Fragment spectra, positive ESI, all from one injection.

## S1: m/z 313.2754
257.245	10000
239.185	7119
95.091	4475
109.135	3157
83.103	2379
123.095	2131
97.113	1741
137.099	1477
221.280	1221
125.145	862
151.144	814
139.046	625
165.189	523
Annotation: Ion formula C19H37O3+; adduct and structure open. A better scan would help confirm this. Much of the strong signal is not assigned to this ion. Eluted at 25.3 min.

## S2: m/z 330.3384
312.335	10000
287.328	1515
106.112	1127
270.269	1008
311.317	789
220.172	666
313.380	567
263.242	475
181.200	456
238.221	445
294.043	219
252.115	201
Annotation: Ion formula probably C20H44NO2+. Much of the strong signal is not assigned to this ion. Eluted at 25.1 min.

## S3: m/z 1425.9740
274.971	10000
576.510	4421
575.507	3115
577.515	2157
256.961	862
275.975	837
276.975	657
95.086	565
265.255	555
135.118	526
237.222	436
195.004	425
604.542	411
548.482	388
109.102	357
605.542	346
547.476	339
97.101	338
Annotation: Ion formula probably C77H142NaO17P2+. What was isolated is the M+2 isotope of that ion. Eluted at 25.1 min.

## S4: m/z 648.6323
262.254	10000 (C18H32N+)
280.265	3047 (C18H34NO+)
264.270	1506 (C18H34N+)
648.630	1497 (precursor)
250.256	1175
521.889	518
196.794	461
150.976	450
279.962	443
270.994	437
430.753	414
141.906	411
251.102	407
520.457	404
253.265	392
397.212	391
364.376	384
126.043	355
Annotation: Likely formula C42H81NO3 ([M+H]+, ion C42H82NO3+). A better scan would help confirm this. Eluted at 24.8 min.

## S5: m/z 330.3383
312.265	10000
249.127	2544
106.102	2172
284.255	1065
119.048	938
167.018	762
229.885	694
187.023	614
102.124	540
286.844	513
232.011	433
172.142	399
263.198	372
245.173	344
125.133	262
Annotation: Ion formula probably C20H44NO2+. Much of the strong signal is not assigned to this ion. Eluted at 25.4 min.

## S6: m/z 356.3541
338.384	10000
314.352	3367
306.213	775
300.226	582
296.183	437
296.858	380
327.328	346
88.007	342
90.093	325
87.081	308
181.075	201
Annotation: Ion formula C22H46NO2+; adduct and structure open. Much of the strong signal is not assigned to this ion. Eluted at 24.8 min.

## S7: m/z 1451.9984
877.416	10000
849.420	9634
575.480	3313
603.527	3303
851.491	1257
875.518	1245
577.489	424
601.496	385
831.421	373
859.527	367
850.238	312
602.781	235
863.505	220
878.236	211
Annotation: Ion formula probably C79H146NaO17P2+. A better scan would help confirm this. Much of the strong signal is not assigned to this ion. Eluted at 25.6 min.

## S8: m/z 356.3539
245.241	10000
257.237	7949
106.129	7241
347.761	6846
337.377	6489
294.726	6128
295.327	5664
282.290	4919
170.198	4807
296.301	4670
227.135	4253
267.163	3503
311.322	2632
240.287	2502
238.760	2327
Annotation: Ion formula C22H46NO2+; adduct and structure open. Much of the strong signal is not assigned to this ion. Eluted at 24.9 min.

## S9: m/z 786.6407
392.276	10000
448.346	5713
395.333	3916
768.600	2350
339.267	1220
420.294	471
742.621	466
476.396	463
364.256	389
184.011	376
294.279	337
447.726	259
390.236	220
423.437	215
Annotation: Ion formula probably C45H89NO7P+. A better scan would help confirm this. Eluted at 25.1 min.

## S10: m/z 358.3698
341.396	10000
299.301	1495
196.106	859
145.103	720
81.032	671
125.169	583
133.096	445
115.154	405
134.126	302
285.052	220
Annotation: Ion formula probably C22H48NO2+. Eluted at 25.6 min.

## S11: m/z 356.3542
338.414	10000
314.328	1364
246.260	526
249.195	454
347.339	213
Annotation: Ion formula C22H46NO2+; adduct and structure open. A better scan would help confirm this. Much of the strong signal is not assigned to this ion. Eluted at 25.1 min.

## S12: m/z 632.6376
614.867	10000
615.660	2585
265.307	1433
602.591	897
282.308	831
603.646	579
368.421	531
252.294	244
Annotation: Ion formula C42H82NO2+; adduct and structure open. A better scan would help confirm this. Much of the strong signal is not assigned to this ion. Eluted at 25.5 min.

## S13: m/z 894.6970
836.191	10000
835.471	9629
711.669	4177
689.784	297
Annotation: Ion formula probably C50H98NNaO8P+. This ion alone may not settle the call. Much of the strong signal is not assigned to this ion. Eluted at 25.3 min.

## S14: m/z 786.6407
395.354	10000 (C25H47O3+)
339.291	5454 (C21H39O3+)
184.074	4194 (C5H15NO4P+)
392.294	1517 (C20H43NO4P+)
294.317	961 (C20H40N+)
448.359	779 (C24H51NO4P+)
95.086	471 (C7H11+)
350.379	464 (C24H48N+)
423.385	457 (C27H51O3+)
97.102	446 (C7H13+)
135.118	429 (C10H15+)
311.260	425 (C19H35O3+)
367.322	415 (C23H43O3+)
109.102	399
321.317	382
121.102	338
111.118	291
123.117	222
Annotation: Tentatively the lipid PE O-40:2 (C45H88NO7P, [M+H]+). Eluted at 25.1 min.

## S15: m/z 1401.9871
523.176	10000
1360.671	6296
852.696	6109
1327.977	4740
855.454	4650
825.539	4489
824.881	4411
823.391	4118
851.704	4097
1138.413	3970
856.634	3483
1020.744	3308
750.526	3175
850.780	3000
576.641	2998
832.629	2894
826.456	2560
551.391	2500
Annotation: Ion formula probably C77H143O17P2+. This ion alone may not settle the call. Much of the strong signal is not assigned to this ion. Eluted at 25.2 min.

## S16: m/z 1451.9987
274.971	10000 (C3H10NaO9P2+)
575.506	4895
603.538	4724
256.960	959 (C3H8NaO8P2+)
265.254	793 (C18H33O+)
95.086	584 (C7H11+)
121.102	362
109.102	350
176.993	343
247.243	328
849.473	322
877.504	308
135.118	299
195.004	296
237.223	259
97.102	244
613.250	224
123.117	213
Annotation: Likely formula C79H146O17P2 ([M+Na]+, ion C79H146NaO17P2+). Eluted at 25.5 min.

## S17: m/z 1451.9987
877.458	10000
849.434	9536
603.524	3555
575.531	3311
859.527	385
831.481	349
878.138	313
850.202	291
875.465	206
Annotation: Ion formula probably C79H146NaO17P2+. A better scan would help confirm this. Much of the strong signal is not assigned to this ion. Eluted at 25.5 min.

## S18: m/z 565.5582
565.557	10000 (precursor)
239.238	3643 (C16H31O+)
95.086	2891 (C7H11+)
99.117	2169 (C7H15+)
97.102	2128 (C7H13+)
109.102	2092 (C8H13+)
297.280	1997 (C19H37O2+)
123.117	1370 (C9H15+)
113.133	1284 (C8H17+)
257.249	1035 (C16H33O2+)
282.280	1031
127.149	952 (C9H19+)
137.133	920 (C10H17+)
111.117	793 (C8H15+)
310.312	764
141.164	515 (C10H21+)
299.308	450
327.338	411
Annotation: Ion formula probably C37H73O3+. This ion alone may not settle the call. Eluted at 25.4 min.

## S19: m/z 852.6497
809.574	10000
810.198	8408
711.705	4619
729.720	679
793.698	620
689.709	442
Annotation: Ion formula C47H92NNaO8P+; adduct and structure open. A better scan would help confirm this. Much of the strong signal is not assigned to this ion. Eluted at 25.4 min.

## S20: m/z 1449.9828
274.971	10000 (C3H10NaO9P2+)
575.507	4351
601.522	3828
256.960	970 (C3H8NaO8P2+)
603.538	659
265.254	598 (C18H33O+)
95.086	596 (C7H11+)
573.493	520
176.993	382
135.118	363
195.003	354
237.224	346
121.102	334
109.102	308
849.472	284
97.102	270
149.134	269
123.117	251
Annotation: Ion formula probably C79H144NaO17P2+. Eluted at 25.1 min.

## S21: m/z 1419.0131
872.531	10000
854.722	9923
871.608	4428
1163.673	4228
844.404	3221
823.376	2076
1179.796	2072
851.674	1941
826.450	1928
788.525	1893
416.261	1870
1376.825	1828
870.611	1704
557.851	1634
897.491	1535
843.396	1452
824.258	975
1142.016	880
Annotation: Ion formula probably C77H146NO17P2+. Much of the strong signal is not assigned to this ion. Eluted at 25.1 min.

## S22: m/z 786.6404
395.342	10000
768.570	4475
420.317	2434
364.265	2391 (C25H34NO+)
474.360	2188
423.381	1301
294.316	837
184.056	774
391.655	703
367.288	618 (C22H39O4+)
448.311	387
313.293	238
Annotation: Ion formula probably C45H89NO7P+. Likely class: Glycerophospholipids. Eluted at 24.9 min.

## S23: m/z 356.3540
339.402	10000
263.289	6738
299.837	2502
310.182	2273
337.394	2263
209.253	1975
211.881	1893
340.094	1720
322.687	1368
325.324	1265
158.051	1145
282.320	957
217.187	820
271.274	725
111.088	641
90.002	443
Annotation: Ion formula C22H46NO2+; adduct and structure open. Much of the strong signal is not assigned to this ion. Eluted at 25.4 min.

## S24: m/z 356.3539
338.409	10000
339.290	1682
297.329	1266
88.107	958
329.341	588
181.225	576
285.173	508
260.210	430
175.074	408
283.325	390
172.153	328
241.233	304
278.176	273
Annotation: Ion formula C22H46NO2+; adduct and structure open. Much of the strong signal is not assigned to this ion. Eluted at 25.6 min.

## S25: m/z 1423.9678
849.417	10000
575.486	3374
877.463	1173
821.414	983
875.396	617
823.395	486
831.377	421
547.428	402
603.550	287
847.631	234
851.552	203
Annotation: Ion formula probably C77H142NaO17P2+. A better scan would help confirm this. Much of the strong signal is not assigned to this ion. Eluted at 25.2 min.

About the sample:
Source: Homo sapiens
Mass spectrometer: LTQ Orbitrap Velos
Sample: strain: HEK293T; treatment: viral protein NSP8 plasmid; time: 48 h; material: cells
Project: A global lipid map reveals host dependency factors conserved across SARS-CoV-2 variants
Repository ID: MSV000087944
